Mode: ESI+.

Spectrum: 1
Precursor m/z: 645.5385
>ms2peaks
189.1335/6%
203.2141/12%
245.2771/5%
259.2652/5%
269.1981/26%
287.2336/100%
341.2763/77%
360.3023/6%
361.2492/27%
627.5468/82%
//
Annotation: Ion formula C41H73O5+; adduct and structure open. This scan alone may not settle the call. Much of the strong signal is not assigned to this ion. tR 3684 s.

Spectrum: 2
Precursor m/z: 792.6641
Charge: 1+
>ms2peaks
184.0720/19% = C9H12O4+•
250.2512/11% = C17H32N+
262.2509/100% = C18H32N+
264.2666/5% = C18H34N+
280.2615/10% = C18H34NO+
614.6183/4% = C42H80NO+
//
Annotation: A weak lead: HexCer 42:2;O2, C48H91NO8, [M+H-H2O]+. Confidence 0.61. tR 3694 s.

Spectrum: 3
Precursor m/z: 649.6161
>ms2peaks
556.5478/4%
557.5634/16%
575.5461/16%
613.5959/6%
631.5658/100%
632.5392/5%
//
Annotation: Likely inorganic or metal-containing ion. Confidence 0.65. tR 3694 s.

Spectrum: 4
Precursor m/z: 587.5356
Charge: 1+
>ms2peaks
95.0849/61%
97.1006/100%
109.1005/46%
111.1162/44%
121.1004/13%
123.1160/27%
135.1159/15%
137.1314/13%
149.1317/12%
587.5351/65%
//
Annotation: Candidate ion formulas, none certain: C39H71O3+ 0.88. If right, neutral C39H70O3, [M+H]+. Assuming C39H71O3+: peaks explained: 149.1317 C11H17+, 137.1314 C10H17+, 135.1159 C10H15+, 123.1160 C9H15+, 121.1004 C9H13+, 111.1162 C8H15+, 109.1005 C8H13+, 97.1006 C7H13+, 95.0849 C7H11+. tR 3695 s.

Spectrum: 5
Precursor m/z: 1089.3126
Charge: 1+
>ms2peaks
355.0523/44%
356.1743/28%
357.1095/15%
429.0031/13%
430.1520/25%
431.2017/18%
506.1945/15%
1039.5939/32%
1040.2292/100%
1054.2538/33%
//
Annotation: Tentative composition C54H57O24+. tR 3697 s.

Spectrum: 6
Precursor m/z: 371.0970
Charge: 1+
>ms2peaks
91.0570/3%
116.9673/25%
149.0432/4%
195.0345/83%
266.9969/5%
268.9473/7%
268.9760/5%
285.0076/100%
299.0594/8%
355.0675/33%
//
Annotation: Likely siloxane background ion. Confidence 0.95. tR 3705 s.

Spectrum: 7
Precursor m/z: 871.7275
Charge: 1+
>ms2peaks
184.0081/6% = C3H6NO8+
685.6904/4%
686.6647/39%
731.6252/92%
749.6869/5%
812.6091/11%
813.6620/6%
828.7258/5% = C49H98NO8+ loss of HNCO
829.6206/100%
853.8241/6%
//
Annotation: Tentative composition C50H99N2O9+. This ion alone may not settle the call. Confidence 0.66. tR 3711 s.

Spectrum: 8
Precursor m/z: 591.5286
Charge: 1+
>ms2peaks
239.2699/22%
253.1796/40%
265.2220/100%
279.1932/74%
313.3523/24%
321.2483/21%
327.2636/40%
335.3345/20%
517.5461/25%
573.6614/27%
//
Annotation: Ion formula C38H71O4+; adduct and structure open. This scan alone may not settle the call. tR 3715 s.

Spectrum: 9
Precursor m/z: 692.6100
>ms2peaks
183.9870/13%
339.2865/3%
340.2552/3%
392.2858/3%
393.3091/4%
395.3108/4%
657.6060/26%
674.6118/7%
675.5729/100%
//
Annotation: Tentative composition C43H82NO5+. This scan alone may not settle the call. Much of the strong signal is not assigned to this ion. tR 3719 s.

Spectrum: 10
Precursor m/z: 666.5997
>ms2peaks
264.2668/23% = C18H34N+
265.2509/8% = C18H33O+
282.2772/37% = C18H36NO+
300.2877/40% = C18H38NO2+
318.2981/18% = C18H40NO3+
349.3440/5% = C24H45O+
630.6144/14%
648.6241/100%
//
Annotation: Tentative composition C41H80NO5+. Confidence 0.66. tR 3722 s.

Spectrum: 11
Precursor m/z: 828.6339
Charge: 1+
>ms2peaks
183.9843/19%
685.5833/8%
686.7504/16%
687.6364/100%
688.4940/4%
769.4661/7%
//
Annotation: Tentative composition C47H89NO8P+. The selected precursor is its M+2 isotope peak. tR 3723 s.

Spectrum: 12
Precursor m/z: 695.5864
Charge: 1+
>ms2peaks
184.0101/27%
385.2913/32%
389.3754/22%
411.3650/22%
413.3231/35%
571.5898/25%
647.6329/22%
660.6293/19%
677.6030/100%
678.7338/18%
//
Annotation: Tentative composition C41H79N2O6+. This ion alone may not settle the call. tR 3726 s.

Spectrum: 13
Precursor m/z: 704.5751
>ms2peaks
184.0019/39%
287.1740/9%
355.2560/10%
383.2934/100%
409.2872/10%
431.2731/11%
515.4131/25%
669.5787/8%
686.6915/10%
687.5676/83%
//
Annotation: Tentative composition C43H78NO6+. tR 3728 s.

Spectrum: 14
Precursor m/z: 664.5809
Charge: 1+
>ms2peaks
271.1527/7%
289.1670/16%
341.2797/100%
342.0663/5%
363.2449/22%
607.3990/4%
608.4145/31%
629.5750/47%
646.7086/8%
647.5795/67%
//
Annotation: Tentative composition C41H78NO5+. Much of the strong signal is not assigned to this ion. tR 3737 s.

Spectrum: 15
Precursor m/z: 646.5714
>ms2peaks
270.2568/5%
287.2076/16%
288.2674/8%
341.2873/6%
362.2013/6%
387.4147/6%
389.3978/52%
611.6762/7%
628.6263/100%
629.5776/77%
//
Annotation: Tentative composition C41H76NO4+. tR 3745 s.

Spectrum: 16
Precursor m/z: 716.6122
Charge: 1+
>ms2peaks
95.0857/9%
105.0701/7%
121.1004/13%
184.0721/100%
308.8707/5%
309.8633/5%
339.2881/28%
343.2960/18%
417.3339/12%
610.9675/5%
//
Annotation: Small ions: 121.1004 C9H13+, 95.0857 C7H11+. tR 3746 s.

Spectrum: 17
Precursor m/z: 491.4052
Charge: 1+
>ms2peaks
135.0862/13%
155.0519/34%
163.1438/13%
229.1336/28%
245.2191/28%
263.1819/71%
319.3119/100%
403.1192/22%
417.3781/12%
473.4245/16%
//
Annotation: Ion formula C31H55O4+; adduct and structure open. This scan alone may not settle the call. Much of the strong signal is not assigned to this ion. tR 3755 s.

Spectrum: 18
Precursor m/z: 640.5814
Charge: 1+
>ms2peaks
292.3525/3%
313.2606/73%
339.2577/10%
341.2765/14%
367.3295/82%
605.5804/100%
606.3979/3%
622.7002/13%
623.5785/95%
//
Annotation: Tentative composition C39H78NO5+. tR 3765 s.

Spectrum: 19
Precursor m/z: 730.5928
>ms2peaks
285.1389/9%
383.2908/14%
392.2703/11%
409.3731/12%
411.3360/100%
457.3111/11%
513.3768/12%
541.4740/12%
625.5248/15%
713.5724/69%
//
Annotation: Tentative composition C45H80NO6+. This scan alone may not settle the call. tR 3768 s.

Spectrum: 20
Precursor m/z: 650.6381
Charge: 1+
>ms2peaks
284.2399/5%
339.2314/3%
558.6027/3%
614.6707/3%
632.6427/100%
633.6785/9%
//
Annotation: Ion formula C42H84NO3+; adduct and structure open. This scan alone may not settle the call. Much of the strong signal is not assigned to this ion. tR 3776 s.

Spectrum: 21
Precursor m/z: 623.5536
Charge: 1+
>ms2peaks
95.0851/47% = C7H11+
97.1007/32% = C7H13+
109.1006/37% = C8H13+
121.1004/24% = C9H13+
135.1159/22% = C10H15+
247.2404/21% = C18H31+
265.2509/43% = C18H33O+
285.2770/33% = C18H37O2+
339.2871/100% = C21H39O3+
341.3030/54% = C21H41O3+
//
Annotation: Tentative composition C39H75O5+. tR 3779 s.

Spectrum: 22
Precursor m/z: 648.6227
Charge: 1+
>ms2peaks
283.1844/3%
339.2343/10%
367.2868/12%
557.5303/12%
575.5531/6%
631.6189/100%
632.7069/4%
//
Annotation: Tentative composition C42H82NO3+. Much of the strong signal is not assigned to this ion. tR 3787 s.

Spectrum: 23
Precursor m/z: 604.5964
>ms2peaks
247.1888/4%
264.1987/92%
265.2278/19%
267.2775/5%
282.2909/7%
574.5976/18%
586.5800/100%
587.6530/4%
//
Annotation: Ion formula C40H78NO2+; adduct and structure open. This scan alone may not settle the call. tR 3789 s.

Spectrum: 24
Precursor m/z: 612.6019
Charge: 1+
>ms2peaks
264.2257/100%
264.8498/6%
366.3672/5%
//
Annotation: Ion formula C42H78NO+; adduct and structure open. This ion alone may not settle the call. Much of the strong signal is not assigned to this ion. tR 3790 s.

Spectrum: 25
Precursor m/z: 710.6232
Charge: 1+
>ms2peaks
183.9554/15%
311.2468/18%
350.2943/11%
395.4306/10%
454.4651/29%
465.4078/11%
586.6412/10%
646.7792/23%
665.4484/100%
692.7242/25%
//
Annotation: Tentative composition C43H84NO6+. tR 3841 s.

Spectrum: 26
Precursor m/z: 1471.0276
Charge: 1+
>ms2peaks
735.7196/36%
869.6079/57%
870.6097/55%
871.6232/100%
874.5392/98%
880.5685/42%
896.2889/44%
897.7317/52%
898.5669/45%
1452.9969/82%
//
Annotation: Tentative composition C81H150NO17P2+. Much of the strong signal is not assigned to this ion. tR 3848 s.

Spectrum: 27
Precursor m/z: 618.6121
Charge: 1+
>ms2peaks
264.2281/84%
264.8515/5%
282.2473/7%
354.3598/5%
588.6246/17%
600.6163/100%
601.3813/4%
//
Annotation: Ion formula C41H80NO2+; adduct and structure open. This scan alone may not settle the call. Much of the strong signal is not assigned to this ion. tR 3850 s.

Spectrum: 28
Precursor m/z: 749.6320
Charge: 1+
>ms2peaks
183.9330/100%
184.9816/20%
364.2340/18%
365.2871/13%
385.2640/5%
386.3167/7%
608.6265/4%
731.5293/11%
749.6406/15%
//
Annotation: Tentative composition C45H85N2O6+. This ion alone may not settle the call. Much of the strong signal is not assigned to this ion. tR 3855 s.

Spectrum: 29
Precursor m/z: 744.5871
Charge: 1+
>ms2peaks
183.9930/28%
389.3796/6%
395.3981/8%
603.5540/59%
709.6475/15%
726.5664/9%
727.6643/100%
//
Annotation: Tentative composition C42H83NO7P+. This scan alone may not settle the call. Much of the strong signal is not assigned to this ion. tR 3869 s.

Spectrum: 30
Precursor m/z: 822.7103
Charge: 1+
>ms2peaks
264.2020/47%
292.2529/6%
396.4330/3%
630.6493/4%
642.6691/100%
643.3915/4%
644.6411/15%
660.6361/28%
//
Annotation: Ion formula C50H96NO7+; adduct and structure open. This scan alone may not settle the call. tR 3889 s.

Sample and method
Species: Mus musculus
Study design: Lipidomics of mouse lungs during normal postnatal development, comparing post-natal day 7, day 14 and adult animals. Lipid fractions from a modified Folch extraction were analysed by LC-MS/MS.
Sample metadata: strain: C57BL/6J; material: lung; method: LC-MS/MS lipidomics, HSS T3 column, Velos Orbitrap, positive mode
Data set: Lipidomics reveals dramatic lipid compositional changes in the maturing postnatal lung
Tags: lipidomics, metabolomics, lung, development, proteomics
